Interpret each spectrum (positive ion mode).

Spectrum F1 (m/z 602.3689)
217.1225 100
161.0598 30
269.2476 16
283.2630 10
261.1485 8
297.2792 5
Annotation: Best ion formula, uncertain: C34H52NO8+. Estimated probability 0.54. RT 11.4 min.
Assigned peaks: 297.2792 = C19H37O2+; 217.1225 = C14H17O2+; 161.0598 = C10H9O2+

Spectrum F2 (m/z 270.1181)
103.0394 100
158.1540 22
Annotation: Best ion formula, uncertain: C9H20NO8+. Estimated probability 0.58. RT 11.2 min.
Assigned peaks: 103.0394 = C4H7O3+ (C5H13NO5 lost)

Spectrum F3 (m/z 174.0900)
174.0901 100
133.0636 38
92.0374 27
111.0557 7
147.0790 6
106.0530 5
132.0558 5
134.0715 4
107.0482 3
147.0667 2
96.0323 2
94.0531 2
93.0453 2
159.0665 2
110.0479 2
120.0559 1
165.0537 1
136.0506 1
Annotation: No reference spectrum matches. No formula scored well. Precursor loses HCN to 147.0790. Low-mass fragments fit 147.0667 C7H7N4+, 134.0715 C7H8N3+, 132.0558 C7H6N3+. RT 11.2 min.

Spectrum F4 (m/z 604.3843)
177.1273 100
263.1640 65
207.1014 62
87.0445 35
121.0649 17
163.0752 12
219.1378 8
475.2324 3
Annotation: [M+NH4]+ of C34H50O8, probably Cc1cc(CCC(=O)OCCOCCOCCOC(=O)CCc2cc(C)c(O)c(C(C)(C)C)c2)cc(C(C)(C)C)c1O. Likely class: Benzene and substituted derivatives. Estimated probability 0.85. RT 11.9 min.
Chance of each structure for C34H50O8 [M+NH4]+: Cc1cc(CCC(=O)OCCOCCOCCOC(=O)CCc2cc(C)c(O)c(C(C)(C)C)c2)cc(C(C)(C)C)c1O 85%; not listed 15%
Assigned peaks: 207.1014 = C12H15O3+; 177.1273 = C12H17O+; 163.0752 = C10H11O2+; 121.0649 = C8H9O+; 87.0445 = C4H7O2+

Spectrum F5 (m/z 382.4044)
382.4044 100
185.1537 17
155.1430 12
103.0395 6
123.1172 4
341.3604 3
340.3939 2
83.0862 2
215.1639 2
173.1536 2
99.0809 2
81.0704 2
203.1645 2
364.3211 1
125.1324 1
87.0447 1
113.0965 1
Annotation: Best ion formula, uncertain: C25H52NO+. RT 11.5 min.

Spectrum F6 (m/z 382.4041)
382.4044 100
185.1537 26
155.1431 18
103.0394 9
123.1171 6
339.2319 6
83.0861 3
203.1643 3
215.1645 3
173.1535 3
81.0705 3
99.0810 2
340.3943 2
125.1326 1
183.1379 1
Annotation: Best ion formula, uncertain: C25H52NO+. RT 11.0 min.

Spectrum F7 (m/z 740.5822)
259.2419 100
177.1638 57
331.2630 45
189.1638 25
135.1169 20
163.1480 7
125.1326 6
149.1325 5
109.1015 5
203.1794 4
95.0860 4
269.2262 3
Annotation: Likely formula C46H74O6 ([M+NH4]+, ion C46H78NO6+). RT 12.2 min.

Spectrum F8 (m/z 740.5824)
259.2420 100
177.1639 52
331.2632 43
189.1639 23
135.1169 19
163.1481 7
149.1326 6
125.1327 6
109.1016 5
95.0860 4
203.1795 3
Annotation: Likely formula C46H74O6 ([M+NH4]+, ion C46H78NO6+). RT 11.5 min.

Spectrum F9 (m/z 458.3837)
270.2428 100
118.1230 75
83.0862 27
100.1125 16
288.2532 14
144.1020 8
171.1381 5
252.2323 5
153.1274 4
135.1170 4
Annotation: Likely formula C26H51NO5 ([M+H]+, ion C26H52NO5+). Likely class: Fatty Acyls. Estimated probability 0.98. RT 10.9 min.
Assigned peaks: 252.2323 = C16H30NO+; 171.1381 = C10H19O2+; 153.1274 = C10H17O+; 144.1020 = C7H14NO2+; 135.1170 = C10H15+; 118.1230 = C6H16NO+; 100.1125 = C6H14N+; 83.0862 = C6H11+

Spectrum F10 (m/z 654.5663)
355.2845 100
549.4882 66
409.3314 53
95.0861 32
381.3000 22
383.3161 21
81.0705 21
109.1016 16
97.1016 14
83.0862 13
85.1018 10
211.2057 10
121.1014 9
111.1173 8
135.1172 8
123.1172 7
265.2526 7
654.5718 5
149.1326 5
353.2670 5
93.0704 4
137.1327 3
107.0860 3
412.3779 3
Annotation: Ion formula C39H76NO6+; adduct and structure open. RT 12.4 min.

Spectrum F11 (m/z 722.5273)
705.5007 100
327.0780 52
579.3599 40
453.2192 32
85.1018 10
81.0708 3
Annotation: Best ion formula, uncertain: C45H73NO4P+. RT 12.0 min.

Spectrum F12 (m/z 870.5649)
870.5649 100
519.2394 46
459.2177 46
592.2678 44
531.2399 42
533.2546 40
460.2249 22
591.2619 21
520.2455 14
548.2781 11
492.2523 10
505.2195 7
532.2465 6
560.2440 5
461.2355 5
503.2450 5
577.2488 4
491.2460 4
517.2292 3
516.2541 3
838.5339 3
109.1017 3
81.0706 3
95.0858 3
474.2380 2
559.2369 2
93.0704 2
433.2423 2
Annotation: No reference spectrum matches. No formula scored well. Low-mass fragments fit 109.1017 C8H13+, 95.0858 C7H11+, 81.0706 C6H9+. RT 11.9 min.

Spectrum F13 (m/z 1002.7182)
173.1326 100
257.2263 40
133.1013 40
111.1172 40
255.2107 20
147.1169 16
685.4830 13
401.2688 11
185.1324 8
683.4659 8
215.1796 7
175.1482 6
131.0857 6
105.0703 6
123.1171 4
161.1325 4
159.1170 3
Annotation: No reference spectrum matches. No formula scored well. Low-mass fragments fit 133.1013 C10H13+, 131.0857 C10H11+, 111.1172 C8H15+, 105.0703 C8H9+. RT 11.7 min.

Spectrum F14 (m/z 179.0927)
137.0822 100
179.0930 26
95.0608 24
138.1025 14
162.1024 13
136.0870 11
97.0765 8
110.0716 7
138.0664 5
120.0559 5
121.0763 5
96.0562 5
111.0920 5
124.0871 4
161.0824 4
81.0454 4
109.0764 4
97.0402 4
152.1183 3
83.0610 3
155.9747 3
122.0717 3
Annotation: Likely formula C8H10N4O ([M+H]+, ion C8H11N4O+). Estimated probability 0.81. RT 11.9 min.
Assigned peaks: 179.0930 = C8H11N4O+ (precursor); 161.0824 = C8H9N4+ (H2O lost); 138.0664 = C6H8N3O+ (C2H3N lost); 137.0822 = C6H9N4+ (C2H2O lost); 136.0870 = C7H10N3+ (HNCO lost); 124.0871 = C6H10N3+ (C2HNO lost); 121.0763 = C7H9N2+ (CH2N2O lost); 120.0559 = C6H6N3+ (C2H5NO lost); 111.0920 = C6H11N2+ (C2N2O lost); 110.0716 = C5H8N3+ (C3H3NO lost); 97.0765 = C5H9N2+ (C3H2N2O lost); 96.0562 = C4H6N3+ (C4H5NO lost); 95.0608 = C5H7N2+ (C3H4N2O lost)

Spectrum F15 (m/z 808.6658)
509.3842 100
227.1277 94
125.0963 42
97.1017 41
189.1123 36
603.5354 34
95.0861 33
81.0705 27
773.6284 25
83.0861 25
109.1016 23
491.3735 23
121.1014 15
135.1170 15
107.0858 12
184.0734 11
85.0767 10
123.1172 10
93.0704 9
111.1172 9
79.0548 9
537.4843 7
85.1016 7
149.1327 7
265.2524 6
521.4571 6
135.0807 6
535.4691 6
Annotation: Ion formula C48H90NO8+; adduct and structure open. Estimated probability 0.99. RT 11.7 min.
Assigned peaks: 603.5354 = C39H71O4+; 521.4571 = C33H61O4+; 189.1123 = C9H17O4+; 184.0734 = C9H12O4+•; 149.1327 = C11H17+; 135.1170 = C10H15+; 135.0807 = C9H11O+; 125.0963 = C8H13O+; 123.1172 = C9H15+; 121.1014 = C9H13+; 111.1172 = C8H15+; 109.1016 = C8H13+; 107.0858 = C8H11+; 97.1017 = C7H13+; 95.0861 = C7H11+; 93.0704 = C7H9+; 85.1016 = C6H13+; 83.0861 = C6H11+; 81.0705 = C6H9+; 79.0548 = C6H7+

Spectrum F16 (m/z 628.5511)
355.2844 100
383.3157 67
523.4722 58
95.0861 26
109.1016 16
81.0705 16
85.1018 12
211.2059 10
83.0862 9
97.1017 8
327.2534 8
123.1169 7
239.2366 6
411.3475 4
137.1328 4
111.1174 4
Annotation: Ion formula C37H74NO6+; adduct and structure open. RT 12.3 min.

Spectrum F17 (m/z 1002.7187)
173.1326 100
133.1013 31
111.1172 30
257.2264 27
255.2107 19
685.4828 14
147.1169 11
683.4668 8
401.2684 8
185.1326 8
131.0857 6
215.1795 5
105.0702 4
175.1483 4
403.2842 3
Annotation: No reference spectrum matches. No formula scored well. Low-mass fragments fit 133.1013 C10H13+, 131.0857 C10H11+, 111.1172 C8H15+. RT 11.1 min.

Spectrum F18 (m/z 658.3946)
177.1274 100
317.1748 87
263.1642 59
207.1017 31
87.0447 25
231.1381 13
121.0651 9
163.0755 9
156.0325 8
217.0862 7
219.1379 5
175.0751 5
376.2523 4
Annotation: Best ion formula, uncertain: C37H56NO9+. Estimated probability 0.66. RT 10.9 min.
Assigned peaks: 263.1642 = C16H23O3+; 231.1381 = C15H19O2+; 219.1379 = C14H19O2+; 217.0862 = C13H13O3+; 207.1017 = C12H15O3+; 177.1274 = C12H17O+; 175.0751 = C11H11O2+; 163.0755 = C10H11O2+; 121.0651 = C8H9O+; 87.0447 = C4H7O2+

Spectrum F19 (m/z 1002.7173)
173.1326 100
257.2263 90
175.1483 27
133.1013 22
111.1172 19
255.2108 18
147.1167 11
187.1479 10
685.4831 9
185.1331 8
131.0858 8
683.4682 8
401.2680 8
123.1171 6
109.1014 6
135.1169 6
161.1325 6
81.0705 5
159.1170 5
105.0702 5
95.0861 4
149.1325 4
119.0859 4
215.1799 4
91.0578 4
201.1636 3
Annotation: Best ion formula, uncertain: C65H96NO7+. Estimated probability 0.56. RT 12.3 min.
Assigned peaks: 683.4682 = C45H63O5+; 255.2108 = C19H27+; 187.1479 = C14H19+; 185.1331 = C14H17+; 175.1483 = C13H19+; 173.1326 = C13H17+; 161.1325 = C12H17+; 159.1170 = C12H15+; 147.1167 = C11H15+; 135.1169 = C10H15+; 133.1013 = C10H13+; 131.0858 = C10H11+; 123.1171 = C9H15+; 111.1172 = C8H15+; 109.1014 = C8H13+; 105.0702 = C8H9+; 95.0861 = C7H11+; 81.0705 = C6H9+
